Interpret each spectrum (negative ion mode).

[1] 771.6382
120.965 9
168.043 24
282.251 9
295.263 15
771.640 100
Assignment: Probably SM 39:1;O2, C44H89N2O6P, as [M-H]-. Retention 16.9 min. Collision energy 30.

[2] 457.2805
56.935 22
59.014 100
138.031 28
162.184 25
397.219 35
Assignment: Unknown. The spectrum may be mixed. Retention 16.9 min. Collision energy 30.

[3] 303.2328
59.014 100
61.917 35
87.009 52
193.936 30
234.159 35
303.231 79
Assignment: Best ion formula, uncertain: C20H31O2-. A better scan would help confirm this. The spectrum may be mixed. Retention 16.9 min. Collision energy 30.

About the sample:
Organism or sample type: Caenorhabditis elegans
Instrument: Thermo Orbitrap ID-X Tribrid
Material: whole worms (day 1 adults)
Genotype: wild type
Time: day 1 adult
Medium: NGM plates with OP50, 51 mM NaCl
Method: negative mode lipidomics, C18
Run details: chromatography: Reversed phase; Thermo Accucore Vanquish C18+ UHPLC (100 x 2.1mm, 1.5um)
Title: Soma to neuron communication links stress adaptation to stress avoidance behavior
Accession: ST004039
